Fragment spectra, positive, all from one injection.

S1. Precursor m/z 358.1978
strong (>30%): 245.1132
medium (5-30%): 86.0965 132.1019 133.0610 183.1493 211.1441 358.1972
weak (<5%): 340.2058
[M+H]+ of C16H27N3O6; a weak lead is Ile-Pro-Glu, CCC(C)C(N)C(=O)N1CCCC1C(=O)NC(CCC(=O)O)C(=O)O or something close to it. RT = 1.1 min.
Candidates for C16H27N3O6 [M+H]+, with the chance of each: Ile-Pro-Glu, CCC(C)C(N)C(=O)N1CCCC1C(=O)NC(CCC(=O)O)C(=O)O (0.19); Leu-Pro-Glu, CC(C)CC(N)C(=O)N1CCCC1C(=O)NC(CCC(=O)O)C(=O)O (0.16); other (0.65)
Peak formulas, by exact mass: 358.1972 C16H28N3O6+ (precursor); 245.1132 C10H17N2O5+; 211.1441 C11H19N2O2+; 183.1493 C10H19N2O+; 133.0610 C4H9N2O3+; 132.1019 C6H14NO2+; 86.0965 C5H12N+

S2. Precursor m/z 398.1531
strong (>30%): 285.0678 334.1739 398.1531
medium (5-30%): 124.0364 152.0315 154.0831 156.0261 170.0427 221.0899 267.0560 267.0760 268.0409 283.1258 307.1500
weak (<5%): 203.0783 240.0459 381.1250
The ion is C15H25N3NaO8+. RT = 1.1 min

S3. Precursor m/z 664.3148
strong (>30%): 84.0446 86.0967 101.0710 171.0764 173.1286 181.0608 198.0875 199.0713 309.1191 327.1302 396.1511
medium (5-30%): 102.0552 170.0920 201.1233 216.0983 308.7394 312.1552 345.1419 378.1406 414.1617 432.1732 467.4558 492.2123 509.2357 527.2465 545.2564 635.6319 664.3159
Small ions: 173.1286 C8H17N2O2+, 171.0764 C7H11N2O3+, 170.0920 C7H12N3O2+, 102.0552 C4H8NO2+, 101.0710 C4H9N2O+, 86.0967 C5H12N+, 84.0446 C4H6NO+. Commonly read as 86.0967 (leucine or isoleucine immonium), 84.0446 (glutamate or glutamine fragment), though other structures fit. RT = 1.1 min

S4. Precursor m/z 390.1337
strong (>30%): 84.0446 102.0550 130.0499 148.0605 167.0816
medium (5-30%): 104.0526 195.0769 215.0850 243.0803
The ion is C15H24N3O7S+. Class: Polypeptides. RT = 1.1 min.
Candidates, with the chance of each: Glu-Met-Glu, CSCCC(NC(=O)C(N)CCC(=O)O)C(=O)NC(CCC(=O)O)C(=O)O as [M+H-H2O]+ (0.24); CSCCC(NC(=O)C1CCC(=O)N1)C(=O)NC(CCC(=O)O)C(=O)O as [M+H]+ (in silico) (0.13); other (0.63)
Peak formulas, by exact mass: 243.0803 C10H15N2O3S+; 215.0850 C9H15N2O2S+; 195.0769 C9H11N2O3+; 167.0816 C8H11N2O2+; 148.0605 C5H10NO4+; 130.0499 C5H8NO3+; 104.0526 C4H10NS+; 102.0550 C4H8NO2+; 84.0446 C4H6NO+

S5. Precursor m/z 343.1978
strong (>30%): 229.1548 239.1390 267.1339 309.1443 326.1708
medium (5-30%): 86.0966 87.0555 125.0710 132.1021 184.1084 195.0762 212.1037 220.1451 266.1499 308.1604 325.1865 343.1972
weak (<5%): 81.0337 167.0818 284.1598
Best ion formula, uncertain: C15H27N4O5+. RT = 1.1 min.
Peak formulas, by exact mass: 343.1972 C15H27N4O5+ (precursor); 326.1708 C15H24N3O5+ (NH3 lost); 325.1865 C15H25N4O4+ (H2O lost); 308.1604 C15H22N3O4+ (H2O + NH3 lost); 284.1598 C13H22N3O4+ (C2H5NO lost); 267.1339 C13H19N2O4+ (C2H8N2O lost); 266.1499 C13H20N3O3+ (C2H7NO2 lost); 239.1390 C12H19N2O3+; 229.1548 C11H21N2O3+; 220.1451 C12H18N3O+; 212.1037 C9H14N3O3+; 195.0762 C9H11N2O3+; 184.1084 C8H14N3O2+; 167.0818 C8H11N2O2+; 132.1021 C6H14NO2+; 125.0710 C6H9N2O+; 87.0555 C3H7N2O+; 86.0966 C5H12N+; 81.0337 C5H5O+

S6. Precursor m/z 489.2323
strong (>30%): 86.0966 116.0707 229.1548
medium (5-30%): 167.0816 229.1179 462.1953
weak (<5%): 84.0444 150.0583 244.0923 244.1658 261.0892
Best ion formula, uncertain: C19H33N6O9+. Another ion of the same compound would help confirm this. RT = 1.1 min.
Peak formulas, by exact mass: 261.0892 C14H9N6+; 244.1658 C11H22N3O3+; 244.0923 C9H14N3O5+; 229.1548 C11H21N2O3+; 229.1179 C10H17N2O4+; 167.0816 C8H11N2O2+; 116.0707 C5H10NO2+; 86.0966 C5H12N+; 84.0444 C4H6NO+

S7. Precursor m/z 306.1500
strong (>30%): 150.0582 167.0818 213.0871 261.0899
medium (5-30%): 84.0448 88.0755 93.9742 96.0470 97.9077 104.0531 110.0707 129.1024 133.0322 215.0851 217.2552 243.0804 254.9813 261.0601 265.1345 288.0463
Small ions: 129.1024 C6H13N2O+, 88.0755 C4H10NO+, 84.0448 C4H6NO+. Commonly read as 84.0448 (glutamate or glutamine fragment), though other structures fit. RT = 1.1 min

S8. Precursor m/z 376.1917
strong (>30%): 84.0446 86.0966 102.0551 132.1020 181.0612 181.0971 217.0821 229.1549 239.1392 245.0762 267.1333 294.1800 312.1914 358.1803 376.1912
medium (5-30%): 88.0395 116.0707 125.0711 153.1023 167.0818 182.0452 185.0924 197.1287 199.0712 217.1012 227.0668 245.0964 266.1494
Best ion formula, uncertain: C16H30N3O5S+. RT = 1.2 min.
Peak formulas, by exact mass: 376.1912 C16H30N3O5S+ (precursor); 358.1803 C16H28N3O4S+ (H2O lost); 312.1914 C15H26N3O4+ (CH4OS lost); 294.1800 C15H24N3O3+ (CH6O2S lost); 267.1333 C13H19N2O4+; 266.1494 C13H20N3O3+; 245.0964 C10H17N2O3S+; 239.1392 C12H19N2O3+; 229.1549 C11H21N2O3+; 227.0668 C9H11N2O5+; 217.1012 C9H17N2O2S+; 217.0821 C8H13N2O5+; 199.0712 C8H11N2O4+; 197.1287 C10H17N2O2+; 185.0924 C8H13N2O3+; 182.0452 C8H8NO4+; 181.0971 C9H13N2O2+; 181.0612 C8H9N2O3+; 167.0818 C8H11N2O2+; 153.1023 C8H13N2O+; 132.1020 C6H14NO2+; 125.0711 C6H9N2O+; 116.0707 C5H10NO2+; 102.0551 C4H8NO2+; 88.0395 C3H6NO2+; 86.0966 C5H12N+; 84.0446 C4H6NO+

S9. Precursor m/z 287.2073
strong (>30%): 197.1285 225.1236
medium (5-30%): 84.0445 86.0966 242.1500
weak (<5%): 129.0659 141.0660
Tentative formulas, best first: C13H27N4O3+ (66% of fragment height). Neutral losses: C2H7N to 242.1500. Small ions: 86.0966 C5H12N+, 84.0445 C4H6NO+. Commonly read as 86.0966 (leucine or isoleucine immonium), though other structures fit. RT = 1.2 min

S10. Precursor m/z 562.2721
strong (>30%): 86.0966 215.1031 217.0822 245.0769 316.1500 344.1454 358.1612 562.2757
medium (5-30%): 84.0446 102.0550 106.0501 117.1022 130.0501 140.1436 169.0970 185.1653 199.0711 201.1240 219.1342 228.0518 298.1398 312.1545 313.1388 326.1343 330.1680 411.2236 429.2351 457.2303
Small ions: 140.1436 C9H18N+, 130.0501 C5H8NO3+, 117.1022 C5H13N2O+, 106.0501 C3H8NO3+, 102.0550 C4H8NO2+, 86.0966 C5H12N+, 84.0446 C4H6NO+. Commonly read as 86.0966 (leucine or isoleucine immonium), though other structures fit. RT = 1.3 min

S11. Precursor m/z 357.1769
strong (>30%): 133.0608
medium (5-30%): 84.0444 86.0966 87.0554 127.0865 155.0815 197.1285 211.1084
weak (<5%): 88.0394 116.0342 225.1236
Likely formula C15H24N4O6 ([M+H]+, ion C15H25N4O6+). RT = 1.3 min.
Candidates for C15H24N4O6 [M+H]+, with the chance of each: CC(C)CC(NC(=O)C1CCC(=O)N1)C(=O)NC(CC(N)=O)C(=O)O (in silico) (0.06); CCC(C)C(NC(=O)C1CCC(=O)N1)C(=O)NC(CC(N)=O)C(=O)O (in silico) (0.05); other (0.89)
Peak formulas, by exact mass: 225.1236 C11H17N2O3+; 211.1084 C10H15N2O3+; 197.1285 C10H17N2O2+; 155.0815 C7H11N2O2+; 133.0608 C4H9N2O3+; 127.0865 C6H11N2O+; 116.0342 C4H6NO3+; 88.0394 C3H6NO2+; 87.0554 C3H7N2O+; 86.0966 C5H12N+; 84.0444 C4H6NO+

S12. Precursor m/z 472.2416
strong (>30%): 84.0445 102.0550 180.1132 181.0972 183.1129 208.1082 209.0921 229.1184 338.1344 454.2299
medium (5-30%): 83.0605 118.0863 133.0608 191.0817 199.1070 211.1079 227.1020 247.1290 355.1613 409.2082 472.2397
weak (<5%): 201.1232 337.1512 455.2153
Likely formula C20H33N5O8 ([M+H]+, ion C20H34N5O8+). RT = 1.4 min.
Candidates for C20H33N5O8 [M+H]+, with the chance of each: CC(C)C(NC(=O)C(CCC(=O)O)NC(=O)C1CCCN1C(=O)C(N)CCC(N)=O)C(=O)O (in silico) (0.13); CC(C)C(NC(=O)C(CCC(=O)O)NC(=O)C(CCC(N)=O)NC(=O)C1CCCN1)C(=O)O (in silico) (0.03); other (0.84)
Peak formulas, by exact mass: 472.2397 C20H34N5O8+ (precursor); 455.2153 C20H31N4O8+ (NH3 lost); 454.2299 C20H32N5O7+ (H2O lost); 409.2082 C19H29N4O6+ (CH5NO2 lost); 355.1613 C15H23N4O6+; 338.1344 C15H20N3O6+; 337.1512 C15H21N4O5+; 247.1290 C10H19N2O5+; 229.1184 C10H17N2O4+; 227.1020 C10H15N2O4+; 211.1079 C10H15N2O3+; 209.0921 C10H13N2O3+; 208.1082 C10H14N3O2+; 201.1232 C9H17N2O3+; 199.1070 C9H15N2O3+; 191.0817 C10H11N2O2+; 183.1129 C9H15N2O2+; 181.0972 C9H13N2O2+; 180.1132 C9H14N3O+; 133.0608 C4H9N2O3+; 118.0863 C5H12NO2+; 102.0550 C4H8NO2+; 84.0445 C4H6NO+; 83.0605 C4H7N2+

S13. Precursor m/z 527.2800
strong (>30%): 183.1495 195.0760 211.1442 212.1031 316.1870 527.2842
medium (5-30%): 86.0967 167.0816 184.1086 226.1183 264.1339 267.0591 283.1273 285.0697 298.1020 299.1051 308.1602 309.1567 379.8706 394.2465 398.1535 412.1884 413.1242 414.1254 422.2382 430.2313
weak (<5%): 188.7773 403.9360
Small ions: 167.0816 C8H11N2O2+, 86.0967 C5H12N+. Commonly read as 86.0967 (leucine or isoleucine immonium), though other structures fit. RT = 1.4 min

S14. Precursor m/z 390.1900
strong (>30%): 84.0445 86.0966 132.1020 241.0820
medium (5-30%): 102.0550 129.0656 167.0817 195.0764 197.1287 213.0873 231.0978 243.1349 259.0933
Small ions: 167.0817 C8H11N2O2+, 132.1020 C6H14NO2+, 129.0656 C5H9N2O2+, 102.0550 C4H8NO2+, 86.0966 C5H12N+, 84.0445 C4H6NO+. Commonly read as 86.0966 (leucine or isoleucine immonium), 84.0445 (glutamate or glutamine fragment), though other structures fit. RT = 1.4 min

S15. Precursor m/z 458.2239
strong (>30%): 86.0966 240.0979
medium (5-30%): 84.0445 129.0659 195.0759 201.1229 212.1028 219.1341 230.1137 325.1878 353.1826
Tentative formulas, best first: C19H32N5O8+ (100% of fragment height). Small ions: 129.0659 C5H9N2O2+, 86.0966 C5H12N+, 84.0445 C4H6NO+. Commonly read as 86.0966 (leucine or isoleucine immonium), 84.0445 (glutamate or glutamine fragment), though other structures fit. RT = 1.4 min

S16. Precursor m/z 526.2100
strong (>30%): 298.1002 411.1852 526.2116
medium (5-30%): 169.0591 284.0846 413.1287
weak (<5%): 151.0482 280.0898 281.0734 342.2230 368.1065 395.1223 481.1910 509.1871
Likely formula C20H33N5O10 ([M+Na]+, ion C20H33N5NaO10+). RT = 1.4 min.
Peak formulas, by exact mass: 526.2116 C20H33N5NaO10+ (precursor); 509.1871 C20H30N4NaO10+ (NH3 lost); 481.1910 C19H30N4NaO9+ (CH3NO lost); 411.1852 C16H28N4NaO7+; 169.0591 C5H10N2NaO3+; 151.0482 C5H8N2NaO2+

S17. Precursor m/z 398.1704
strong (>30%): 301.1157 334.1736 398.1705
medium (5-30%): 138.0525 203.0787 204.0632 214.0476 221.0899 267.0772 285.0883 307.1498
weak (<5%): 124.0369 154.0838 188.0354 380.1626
Likely formula C19H25N3O5 ([M+Na]+, ion C19H25N3NaO5+). This scan alone may not settle the call. RT = 1.5 min.
Candidates for C19H25N3O5 [M+Na]+, with the chance of each: Pro-Tyr-Pro, O=C(NC(Cc1ccc(O)cc1)C(=O)N1CCCC1C(=O)O)C1CCCN1 (0.46); other (0.54)
Peak formulas, by exact mass: 398.1705 C19H25N3NaO5+ (precursor); 307.1498 C13H22N3NaO4+•; 301.1157 C14H18N2NaO4+ (C5H7NO lost); 221.0899 C9H14N2NaO3+; 214.0476 C10H9NNaO3+; 204.0632 C9H11NNaO3+; 203.0787 C9H12N2NaO2+; 154.0838 C6H13NNaO2+; 138.0525 C5H9NNaO2+; 124.0369 C4H7NNaO2+

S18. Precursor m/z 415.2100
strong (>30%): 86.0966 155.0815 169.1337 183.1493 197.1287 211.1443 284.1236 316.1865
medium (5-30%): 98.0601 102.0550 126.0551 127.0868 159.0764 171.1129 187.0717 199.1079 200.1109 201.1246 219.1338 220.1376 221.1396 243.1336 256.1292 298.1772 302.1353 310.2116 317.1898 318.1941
Small ions: 171.1129 C8H15N2O2+, 169.1337 C9H17N2O+, 159.0764 C6H11N2O3+, 155.0815 C7H11N2O2+, 127.0868 C6H11N2O+, 126.0551 C6H8NO2+, 102.0550 C4H8NO2+, 98.0601 C5H8NO+, 86.0966 C5H12N+. Commonly read as 86.0966 (leucine or isoleucine immonium), though other structures fit. RT = 1.5 min

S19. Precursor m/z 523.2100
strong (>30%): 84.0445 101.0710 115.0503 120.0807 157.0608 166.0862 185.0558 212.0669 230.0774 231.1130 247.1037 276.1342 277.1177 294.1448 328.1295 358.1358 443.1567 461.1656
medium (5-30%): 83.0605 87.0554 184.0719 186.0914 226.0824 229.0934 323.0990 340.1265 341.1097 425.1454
Small ions: 157.0608 C6H9N2O3+, 120.0807 C8H10N+, 115.0503 C4H7N2O2+, 101.0710 C4H9N2O+, 87.0554 C3H7N2O+, 84.0445 C4H6NO+, 83.0605 C4H7N2+. Commonly read as 120.0807 (phenylalanine immonium), 84.0445 (glutamate or glutamine fragment), though other structures fit. RT = 1.5 min

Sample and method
The study covers: Pseudomonas, Bacillus
Instrument: Q Exactive
Preparation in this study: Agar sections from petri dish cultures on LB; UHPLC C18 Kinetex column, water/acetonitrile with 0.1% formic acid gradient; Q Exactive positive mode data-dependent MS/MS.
Run details: medium: LB agar; time: 96 h
Project: Pseud Bac timecourse 2
